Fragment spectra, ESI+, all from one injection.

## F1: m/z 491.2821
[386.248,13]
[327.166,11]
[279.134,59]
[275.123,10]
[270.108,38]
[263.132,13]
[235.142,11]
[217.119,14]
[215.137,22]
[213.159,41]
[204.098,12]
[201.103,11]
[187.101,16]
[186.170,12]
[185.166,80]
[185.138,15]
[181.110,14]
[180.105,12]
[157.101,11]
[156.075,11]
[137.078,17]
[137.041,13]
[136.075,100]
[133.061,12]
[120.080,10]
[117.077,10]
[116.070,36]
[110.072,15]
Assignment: Likely formula C25H38N4O6 ([M+H]+, ion C25H39N4O6+). Class: Polypeptides. A better scan would help confirm this. RT = 3.0 min.
Fragment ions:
327.166 = C14H23N4O5+
279.134 = C14H19N2O4+
275.123 = C11H19N2O6+
270.108 = C11H16N3O5+
235.142 = C8H19N4O4+
217.119 = C9H17N2O4+
213.159 = C11H21N2O2+
204.098 = C7H14N3O4+
201.103 = C12H13N2O+
185.166 = C10H21N2O+
181.110 = C8H13N4O+
157.101 = C12H13+
133.061 = C4H9N2O3+
120.080 = C8H10N+
116.070 = C5H10NO2+
110.072 = C5H8N3+

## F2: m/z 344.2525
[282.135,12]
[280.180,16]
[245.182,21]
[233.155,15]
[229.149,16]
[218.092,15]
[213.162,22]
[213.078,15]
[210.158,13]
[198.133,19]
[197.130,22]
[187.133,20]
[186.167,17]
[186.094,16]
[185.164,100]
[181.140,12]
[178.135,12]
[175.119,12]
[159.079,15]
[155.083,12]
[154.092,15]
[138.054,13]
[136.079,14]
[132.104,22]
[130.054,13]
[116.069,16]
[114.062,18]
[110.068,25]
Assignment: Best ion formula, uncertain: C17H34N3O4+. A better scan would help confirm this. RT = 3.0 min

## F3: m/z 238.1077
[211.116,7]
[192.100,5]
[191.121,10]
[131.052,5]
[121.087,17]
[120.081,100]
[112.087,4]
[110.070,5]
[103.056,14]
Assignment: Likely formula C12H15NO4 ([M+H]+, ion C12H16NO4+). A better scan would help confirm this. RT = 3.0 min.
Fragment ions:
120.081 = C8H10N+
103.056 = C8H7+

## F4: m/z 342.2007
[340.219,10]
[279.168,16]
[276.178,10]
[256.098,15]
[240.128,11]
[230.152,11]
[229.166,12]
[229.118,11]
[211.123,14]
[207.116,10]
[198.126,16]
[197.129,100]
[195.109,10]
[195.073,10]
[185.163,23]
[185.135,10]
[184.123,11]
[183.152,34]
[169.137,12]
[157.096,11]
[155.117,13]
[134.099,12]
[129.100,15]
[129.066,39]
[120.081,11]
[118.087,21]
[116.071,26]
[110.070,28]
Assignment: Best ion formula, uncertain: C16H28N3O5+. Another ion of the same compound would help confirm this. RT = 3.0 min.
Fragment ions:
279.168 = C15H23N2O3+ (CH5NO2 lost)
229.118 = C10H17N2O4+
211.123 = C14H15N2+
197.129 = C10H17N2O2+
157.096 = C7H13N2O2+
155.117 = C8H15N2O+
129.066 = C5H9N2O2+
120.081 = C8H10N+
118.087 = C5H12NO2+
116.071 = C5H10NO2+
110.070 = C5H8N3+

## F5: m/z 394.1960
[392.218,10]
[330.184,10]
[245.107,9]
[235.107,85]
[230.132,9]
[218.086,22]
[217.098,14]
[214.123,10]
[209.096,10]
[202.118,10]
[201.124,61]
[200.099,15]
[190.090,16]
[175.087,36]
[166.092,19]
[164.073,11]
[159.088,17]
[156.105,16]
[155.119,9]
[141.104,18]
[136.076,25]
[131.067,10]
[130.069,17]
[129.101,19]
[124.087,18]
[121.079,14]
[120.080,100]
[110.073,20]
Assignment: [M+H]+ of C19H27N3O6; a weak lead is Asp-Phe-Leu, CC(C)CC(NC(=O)C(Cc1ccccc1)NC(=O)C(N)CC(=O)O)C(=O)O or something close to it. RT = 3.2 min.
Fragment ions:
330.184 = C18H24N3O3+ (CH2O2 + H2O lost)
245.107 = C17H13N2+
235.107 = C12H15N2O3+
217.098 = C12H13N2O2+
214.123 = C14H16NO+
209.096 = C15H13O+
202.118 = C8H16N3O3+
201.124 = C9H17N2O3+
175.087 = C10H11N2O+
155.119 = C8H15N2O+
141.104 = C7H13N2O+
136.076 = C8H10NO+
129.101 = C6H13N2O+
124.087 = C6H10N3+
120.080 = C8H10N+
Ranked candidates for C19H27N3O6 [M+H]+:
Asp-Phe-Leu, CC(C)CC(NC(=O)C(Cc1ccccc1)NC(=O)C(N)CC(=O)O)C(=O)O: 0.23
Asp-Leu-Phe, CC(C)CC(NC(=O)C(N)CC(=O)O)C(=O)NC(Cc1ccccc1)C(=O)O: 0.09
Phe-Asp-Leu, CC(C)CC(NC(=O)C(CC(=O)O)NC(=O)C(N)Cc1ccccc1)C(=O)O: 0.06
Asp-Ile-Phe, CCC(C)C(NC(=O)C(N)CC(=O)O)C(=O)NC(Cc1ccccc1)C(=O)O: 0.03
Phe-Asp-Ile, CCC(C)C(NC(=O)C(CC(=O)O)NC(=O)C(N)Cc1ccccc1)C(=O)O: 0.03
none of these: 0.56

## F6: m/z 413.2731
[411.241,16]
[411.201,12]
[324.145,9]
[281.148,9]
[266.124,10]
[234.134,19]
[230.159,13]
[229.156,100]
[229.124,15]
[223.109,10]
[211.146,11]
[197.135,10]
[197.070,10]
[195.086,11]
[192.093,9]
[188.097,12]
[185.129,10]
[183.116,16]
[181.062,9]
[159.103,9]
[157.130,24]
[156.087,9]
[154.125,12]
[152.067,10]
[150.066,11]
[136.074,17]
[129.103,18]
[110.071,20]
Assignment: Likely formula C20H36N4O5 ([M+H]+, ion C20H37N4O5+). A better scan would help confirm this. RT = 3.2 min.
Fragment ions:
281.148 = C14H21N2O4+
234.134 = C10H20NO5+
229.156 = C11H21N2O3+
223.109 = C11H15N2O3+
211.146 = C11H19N2O2+
197.070 = C12H9N2O+
185.129 = C9H17N2O2+
183.116 = C14H15+
181.062 = C8H9N2O3+
159.103 = C8H15O3+
152.067 = C3H10N3O4+
150.066 = C7H8N3O+
129.103 = C6H13N2O+
110.071 = C5H8N3+

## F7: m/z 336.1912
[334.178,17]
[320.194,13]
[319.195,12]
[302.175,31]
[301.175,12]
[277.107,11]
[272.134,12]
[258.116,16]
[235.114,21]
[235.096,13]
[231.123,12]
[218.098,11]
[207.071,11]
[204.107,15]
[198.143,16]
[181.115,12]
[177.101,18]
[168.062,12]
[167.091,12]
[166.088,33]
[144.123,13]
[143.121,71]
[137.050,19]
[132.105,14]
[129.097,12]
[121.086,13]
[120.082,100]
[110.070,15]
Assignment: Likely formula C17H25N3O4 ([M+H]+, ion C17H26N3O4+). RT = 3.2 min

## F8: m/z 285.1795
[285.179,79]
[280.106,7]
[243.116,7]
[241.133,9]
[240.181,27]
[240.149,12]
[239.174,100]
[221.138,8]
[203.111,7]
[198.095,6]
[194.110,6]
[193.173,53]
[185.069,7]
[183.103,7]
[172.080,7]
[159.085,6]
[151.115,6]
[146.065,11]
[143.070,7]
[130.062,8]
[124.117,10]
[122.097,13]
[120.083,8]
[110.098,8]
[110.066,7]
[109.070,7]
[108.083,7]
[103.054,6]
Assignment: Neutral losses: CH2O2 to 239.174. Small ions: 122.097 C8H12N+. RT = 3.2 min

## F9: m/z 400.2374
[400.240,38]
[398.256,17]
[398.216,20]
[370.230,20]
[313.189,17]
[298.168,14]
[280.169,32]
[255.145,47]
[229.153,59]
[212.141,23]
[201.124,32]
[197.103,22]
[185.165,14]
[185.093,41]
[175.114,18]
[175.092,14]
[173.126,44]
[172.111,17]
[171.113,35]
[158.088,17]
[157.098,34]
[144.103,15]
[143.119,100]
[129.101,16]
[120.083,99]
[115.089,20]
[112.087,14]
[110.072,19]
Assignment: Neutral losses: CH2O to 370.230. Small ions: 144.103 C7H14NO2+, 143.119 C7H15N2O+. RT = 3.2 min

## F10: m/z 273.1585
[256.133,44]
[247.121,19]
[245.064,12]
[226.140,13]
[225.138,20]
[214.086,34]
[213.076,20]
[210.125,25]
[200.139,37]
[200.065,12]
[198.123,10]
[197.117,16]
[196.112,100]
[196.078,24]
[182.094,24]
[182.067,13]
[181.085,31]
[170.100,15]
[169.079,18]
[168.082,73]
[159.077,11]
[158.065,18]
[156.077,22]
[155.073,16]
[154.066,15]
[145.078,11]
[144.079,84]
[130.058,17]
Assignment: Neutral losses: NH3 to 256.133, C3H9N to 214.086. RT = 3.4 min

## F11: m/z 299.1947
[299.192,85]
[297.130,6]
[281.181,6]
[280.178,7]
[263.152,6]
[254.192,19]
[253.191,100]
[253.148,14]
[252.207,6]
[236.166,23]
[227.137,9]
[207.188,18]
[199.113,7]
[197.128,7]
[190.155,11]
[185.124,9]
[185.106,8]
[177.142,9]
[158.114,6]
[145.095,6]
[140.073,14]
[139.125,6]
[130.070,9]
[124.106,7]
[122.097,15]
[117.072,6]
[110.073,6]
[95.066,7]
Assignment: Neutral losses: CH2O2 to 253.191. Formula candidates: C15H27N2O4+ (50% of fragment height). The first would be C15H26N2O4 as [M+H]+. If C15H27N2O4+: fragments: 253.191 C14H25N2O2+, 236.166 C14H22NO2+, 199.113 C14H15O+, 197.128 C10H17N2O2+, 185.106 C12H13N2+, 122.097 C8H12N+. RT = 3.5 min

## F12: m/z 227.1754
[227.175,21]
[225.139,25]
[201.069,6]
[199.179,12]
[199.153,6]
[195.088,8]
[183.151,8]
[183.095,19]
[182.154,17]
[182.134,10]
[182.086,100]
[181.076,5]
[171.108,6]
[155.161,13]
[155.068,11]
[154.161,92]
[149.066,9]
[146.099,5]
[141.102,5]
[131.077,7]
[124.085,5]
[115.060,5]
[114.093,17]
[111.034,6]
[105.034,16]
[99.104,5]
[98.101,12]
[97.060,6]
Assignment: The ion is C12H23N2O2+. A better scan would help confirm this. Some main peaks are unassigned, so the spectrum may be mixed. RT = 3.6 min

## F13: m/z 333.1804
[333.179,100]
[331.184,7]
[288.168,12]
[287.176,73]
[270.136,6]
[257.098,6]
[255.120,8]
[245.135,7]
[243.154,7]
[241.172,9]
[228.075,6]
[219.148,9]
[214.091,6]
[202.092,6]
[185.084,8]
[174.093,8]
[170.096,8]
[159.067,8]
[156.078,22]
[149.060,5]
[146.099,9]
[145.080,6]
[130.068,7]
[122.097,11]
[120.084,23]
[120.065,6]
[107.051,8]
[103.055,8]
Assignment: Best ion formula, uncertain: C18H25N2O4+. RT = 3.6 min.
Fragment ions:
333.179 = C18H25N2O4+ precursor
287.176 = C17H23N2O2+ (CH2O2 lost)
241.172 = C16H21N2+ (C2H4O4 lost)
219.148 = C13H19N2O+
174.093 = C11H12NO+
170.096 = C12H12N+
149.060 = C9H9O2+
122.097 = C8H12N+
120.065 = C4H10NO3+
107.051 = C7H7O+
103.055 = C8H7+

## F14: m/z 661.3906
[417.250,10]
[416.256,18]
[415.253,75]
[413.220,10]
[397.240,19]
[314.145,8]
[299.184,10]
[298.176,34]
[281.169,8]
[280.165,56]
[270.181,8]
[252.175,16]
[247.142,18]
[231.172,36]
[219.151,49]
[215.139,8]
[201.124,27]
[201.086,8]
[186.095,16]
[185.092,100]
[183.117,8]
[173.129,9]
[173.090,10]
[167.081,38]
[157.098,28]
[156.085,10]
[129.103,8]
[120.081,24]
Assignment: Likely formula C33H52N6O8 ([M+H]+, ion C33H53N6O8+). RT = 3.6 min.
Fragment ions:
314.145 = C12H20N5O5+
298.176 = C14H24N3O4+
280.165 = C14H22N3O3+
270.181 = C13H24N3O3+
252.175 = C18H22N+
231.172 = C11H23N2O3+
219.151 = C13H19N2O+
215.139 = C10H19N2O3+
201.124 = C9H17N2O3+
201.086 = C8H13N2O4+
185.092 = C8H13N2O3+
183.117 = C14H15+
173.129 = C8H17N2O2+
157.098 = C7H13N2O2+
129.103 = C6H13N2O+
120.081 = C8H10N+
Ranked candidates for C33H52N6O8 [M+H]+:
CC(C)CC(NC(=O)C(CO)NC(=O)C1CCCN1C(=O)C(Cc1ccccc1)NC(=O)C(N)C(C)C)C(=O)NC(C(=O)O)C(C)C (in silico): 0.12
none of these: 0.88

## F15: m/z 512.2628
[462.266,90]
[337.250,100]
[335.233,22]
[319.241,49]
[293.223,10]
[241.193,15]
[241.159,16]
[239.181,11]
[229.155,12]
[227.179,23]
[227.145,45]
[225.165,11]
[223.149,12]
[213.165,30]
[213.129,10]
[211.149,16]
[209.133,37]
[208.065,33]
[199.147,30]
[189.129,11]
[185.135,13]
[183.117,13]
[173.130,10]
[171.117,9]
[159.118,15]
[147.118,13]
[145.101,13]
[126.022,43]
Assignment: Best ion formula, uncertain: C26H42NO7S+. RT = 3.8 min.
Fragment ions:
337.250 = C24H33O+
319.241 = C24H31+
241.159 = C17H21O+
227.179 = C17H23+
225.165 = C17H21+
223.149 = C17H19+
213.165 = C16H21+
213.129 = C15H17O+
211.149 = C16H19+
209.133 = C16H17+
208.065 = C7H14NO4S+
199.147 = C15H19+
189.129 = C13H17O+
185.135 = C11H21S+
183.117 = C14H15+
171.117 = C13H15+
159.118 = C12H15+
147.118 = C11H15+
145.101 = C11H13+
126.022 = C2H8NO3S+

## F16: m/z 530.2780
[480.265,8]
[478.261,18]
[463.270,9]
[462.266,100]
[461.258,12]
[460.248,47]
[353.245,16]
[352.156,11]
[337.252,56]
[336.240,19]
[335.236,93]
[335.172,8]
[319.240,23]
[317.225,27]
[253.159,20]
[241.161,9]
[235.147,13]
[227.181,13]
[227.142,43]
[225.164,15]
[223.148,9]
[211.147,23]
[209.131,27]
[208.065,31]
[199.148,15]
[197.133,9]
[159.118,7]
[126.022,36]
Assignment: Likely formula C26H43NO8S ([M+H]+, ion C26H44NO8S+). Class: Steroids and steroid derivatives. A better scan would help confirm this. RT = 3.8 min.
Fragment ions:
480.265 = C22H42NO8S+ (C4H2 lost)
353.245 = C24H33O2+
337.252 = C24H33O+
335.236 = C24H31O+
335.172 = C15H27O8+
319.240 = C24H31+
317.225 = C24H29+
253.159 = C18H21O+
235.147 = C18H19+
227.142 = C16H19O+
225.164 = C17H21+
223.148 = C17H19+
211.147 = C16H19+
209.131 = C16H17+
208.065 = C7H14NO4S+
199.148 = C15H19+
197.133 = C15H17+
159.118 = C12H15+
126.022 = C2H8NO3S+
Ranked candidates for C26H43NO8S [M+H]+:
CC(CCC(=O)NCCS(=O)(=O)O)C1CCC2C3C(O)C(O)C4CC(=O)CCC4(C)C3CC(O)C12C: 0.15
none of these: 0.85

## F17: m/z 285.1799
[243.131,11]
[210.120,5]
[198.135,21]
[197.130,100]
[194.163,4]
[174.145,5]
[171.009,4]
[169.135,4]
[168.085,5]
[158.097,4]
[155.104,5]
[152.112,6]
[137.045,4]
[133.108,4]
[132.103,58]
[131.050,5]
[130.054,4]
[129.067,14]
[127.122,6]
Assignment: Small ions: 132.103 C6H14NO2+, 127.122 C7H15N2+. Formula candidates: C14H25N2O4+ (59% of fragment height). RT = 3.9 min

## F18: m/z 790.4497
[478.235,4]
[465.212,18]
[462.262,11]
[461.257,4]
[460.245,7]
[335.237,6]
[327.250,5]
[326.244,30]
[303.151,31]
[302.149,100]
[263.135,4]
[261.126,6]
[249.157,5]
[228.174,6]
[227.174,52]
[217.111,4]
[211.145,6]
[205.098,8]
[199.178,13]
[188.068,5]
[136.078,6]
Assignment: [M+H]+ of C42H59N7O8; a weak lead is CCC(C)C(NC(=O)C(N)CC(C)C)C(=O)NC(C(=O)NC(Cc1ccc(O)cc1)C(=O)N1CCCC1C(=O)NC(Cc1c[nH]c2ccccc12)C(=O)O)C(C)C or something close to it. RT = 4.0 min.
Fragment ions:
335.237 = C24H31O+
326.244 = C17H32N3O3+
263.135 = C9H19N4O5+
249.157 = C9H21N4O4+
228.174 = C16H22N+
211.145 = C11H19N2O2+
205.098 = C11H13N2O2+
Ranked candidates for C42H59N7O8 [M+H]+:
CCC(C)C(NC(=O)C(N)CC(C)C)C(=O)NC(C(=O)NC(Cc1ccc(O)cc1)C(=O)N1CCCC1C(=O)NC(Cc1c[nH]c2ccccc12)C(=O)O)C(C)C: 0.31
none of these: 0.69

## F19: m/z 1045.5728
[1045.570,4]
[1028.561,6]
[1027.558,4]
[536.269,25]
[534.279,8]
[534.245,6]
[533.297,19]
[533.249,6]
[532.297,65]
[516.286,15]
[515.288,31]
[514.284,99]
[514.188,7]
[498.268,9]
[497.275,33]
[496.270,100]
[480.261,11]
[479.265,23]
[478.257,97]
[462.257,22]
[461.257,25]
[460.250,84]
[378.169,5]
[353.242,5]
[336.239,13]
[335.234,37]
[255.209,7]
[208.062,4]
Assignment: Best ion formula, uncertain: C52H89N2O15S2+. Another ion of the same compound would help confirm this. RT = 4.0 min.
Fragment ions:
1045.570 = C52H89N2O15S2+ precursor
1027.558 = C52H87N2O14S2+ (H2O lost)
378.169 = C23H24NO4+
255.209 = C14H27N2O2+
208.062 = C10H10NO4+

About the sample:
Source given for the study: animalia
Mass spectrometer: maXis
Preparation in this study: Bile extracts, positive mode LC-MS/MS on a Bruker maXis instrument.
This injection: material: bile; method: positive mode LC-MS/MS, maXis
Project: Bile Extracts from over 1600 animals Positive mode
